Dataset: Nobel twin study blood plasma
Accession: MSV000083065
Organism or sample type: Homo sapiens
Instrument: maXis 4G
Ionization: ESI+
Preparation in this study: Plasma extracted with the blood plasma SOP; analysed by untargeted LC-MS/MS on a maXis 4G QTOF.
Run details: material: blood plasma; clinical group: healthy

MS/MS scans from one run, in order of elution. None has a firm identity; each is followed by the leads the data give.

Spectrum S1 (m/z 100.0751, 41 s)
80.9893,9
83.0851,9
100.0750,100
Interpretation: Ion formula probably C5H10NO+. A better scan would help confirm this.

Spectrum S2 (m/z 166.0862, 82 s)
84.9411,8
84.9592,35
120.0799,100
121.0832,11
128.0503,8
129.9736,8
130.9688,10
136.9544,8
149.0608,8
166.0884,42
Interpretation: C9H12NO2+; most likely C9H11NO2 as [M+H]+. No structure assigned.
Possible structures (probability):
  Cinnamic acid, O=C(O)C=Cc1ccccc1 as [M+NH4]+, p=0.17
  Phenylalanine, NC(Cc1ccccc1)C(=O)O as [M+H]+, p=0.06
  other, p=0.77
Peaks:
  120.0799: C8H10N+

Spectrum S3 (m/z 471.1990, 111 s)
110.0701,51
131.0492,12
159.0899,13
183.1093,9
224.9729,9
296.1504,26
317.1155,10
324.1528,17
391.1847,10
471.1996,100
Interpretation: Ion formula probably C22H27N6O6+. A better scan would help confirm this.
Possible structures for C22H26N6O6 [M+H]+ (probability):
  NC(Cc1cnc[nH]1)C(=O)NC(Cc1c[nH]c2ccccc12)C(=O)NC(CCC(=O)O)C(=O)O, p=0.11
  NC(Cc1cnc[nH]1)C(=O)NC(CCC(=O)O)C(=O)NC(Cc1c[nH]c2ccccc12)C(=O)O, p=0.03
  other, p=0.86
Peaks:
  471.1996: C22H27N6O6+ precursor
  324.1528: C13H20N6O4+•
  296.1504: C16H18N5O+
  131.0492: C9H7O+
  110.0701: C5H8N3+

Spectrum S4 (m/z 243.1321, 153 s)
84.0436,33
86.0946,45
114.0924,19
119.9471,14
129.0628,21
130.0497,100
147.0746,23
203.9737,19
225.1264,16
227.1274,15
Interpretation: Fragments with one fitting formula: 130.0497 C5H8NO3+, 84.0436 C4H6NO+. Commonly read as 84.0436 (glutamate or glutamine fragment), though other structures fit.

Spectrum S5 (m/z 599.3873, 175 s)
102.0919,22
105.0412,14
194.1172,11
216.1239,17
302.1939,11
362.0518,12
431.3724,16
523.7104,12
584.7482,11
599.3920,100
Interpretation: Not annotated.

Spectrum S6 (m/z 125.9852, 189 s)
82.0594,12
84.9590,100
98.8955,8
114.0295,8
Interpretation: Likely inorganic or metal-containing ion.

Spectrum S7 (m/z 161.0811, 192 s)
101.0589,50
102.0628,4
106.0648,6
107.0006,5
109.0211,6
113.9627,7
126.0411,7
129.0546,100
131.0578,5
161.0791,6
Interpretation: C7H13O4+; most likely C7H12O4 as [M+H]+. No structure assigned. A better scan would help confirm this.
Possible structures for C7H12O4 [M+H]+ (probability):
  Dimethyl glutarate, COC(=O)CCCC(=O)OC, p=0.34
  Methyl hexanedioate, COC(=O)CCCCC(=O)O, p=0.04
  dimethyl 2-methylbutanedioate, COC(=O)CC(C)C(=O)OC, p=0.03
  other, p=0.59
Peaks:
  161.0791: C7H13O4+ precursor
  129.0546: C6H9O3+
  101.0589: C5H9O2+

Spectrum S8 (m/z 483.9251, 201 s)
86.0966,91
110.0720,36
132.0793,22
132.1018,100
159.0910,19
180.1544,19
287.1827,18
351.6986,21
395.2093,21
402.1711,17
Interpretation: Fragments with one fitting formula: 159.0910 C10H11N2+, 132.1018 C6H14NO2+, 86.0966 C5H12N+. Commonly read as 159.0910 (tryptophan immonium), 86.0966 (leucine or isoleucine immonium), though other structures fit.

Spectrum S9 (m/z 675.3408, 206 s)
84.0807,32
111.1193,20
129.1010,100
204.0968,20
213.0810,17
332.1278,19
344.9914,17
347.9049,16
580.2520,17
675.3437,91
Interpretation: Fragments with one fitting formula: 84.0807 C5H10N+. Commonly read as 84.0807 (lysine or pipecolate immonium), though other structures fit.

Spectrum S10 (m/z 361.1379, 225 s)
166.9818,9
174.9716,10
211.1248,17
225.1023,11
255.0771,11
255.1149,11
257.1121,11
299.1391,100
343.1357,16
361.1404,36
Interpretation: Ion formula probably C18H21N2O6+. A better scan would help confirm this.
Peaks:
  361.1404: C18H21N2O6+ precursor
  299.1391: C17H19N2O3+
  257.1121: C11H17N2O5+
  225.1023: C14H13N2O+

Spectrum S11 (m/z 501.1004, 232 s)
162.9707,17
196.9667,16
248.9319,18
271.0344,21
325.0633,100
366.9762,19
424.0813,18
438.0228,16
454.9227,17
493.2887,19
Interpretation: Ion formula probably C22H22NaO12+. A better scan would help confirm this. Some main peaks are unassigned, so the spectrum may be mixed.

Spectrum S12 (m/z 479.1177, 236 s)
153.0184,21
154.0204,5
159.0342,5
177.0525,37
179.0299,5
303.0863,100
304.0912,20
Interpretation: Ion formula probably C22H23O12+. A better scan would help confirm this.
Peaks:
  303.0863: C16H15O6+
  153.0184: C7H5O4+

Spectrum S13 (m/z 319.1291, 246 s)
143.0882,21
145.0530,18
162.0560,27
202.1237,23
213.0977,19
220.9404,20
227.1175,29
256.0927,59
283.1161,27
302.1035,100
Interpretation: Ion formula probably C16H19N2O5+. A better scan would help confirm this. Some main peaks are unassigned, so the spectrum may be mixed.

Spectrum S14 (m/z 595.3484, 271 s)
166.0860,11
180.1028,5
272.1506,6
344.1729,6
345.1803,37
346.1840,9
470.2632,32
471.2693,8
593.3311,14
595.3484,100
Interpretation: C33H47N4O6+; most likely C33H46N4O6 as [M+H]+. No structure assigned. Likely class: Tetrapyrroles and derivatives.
Peaks:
  595.3484: C33H47N4O6+ precursor
  470.2632: C26H36N3O5+
  345.1803: C19H25N2O4+
  344.1729: C19H24N2O4+•
  272.1506: C16H20N2O2+•
  166.0860: C9H12NO2+

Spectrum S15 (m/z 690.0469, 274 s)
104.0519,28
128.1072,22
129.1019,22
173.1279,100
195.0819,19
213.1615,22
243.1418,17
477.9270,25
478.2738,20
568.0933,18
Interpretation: Fragments with one fitting formula: 173.1279 C8H17N2O2+, 129.1019 C6H13N2O+, 128.1072 C7H14NO+.
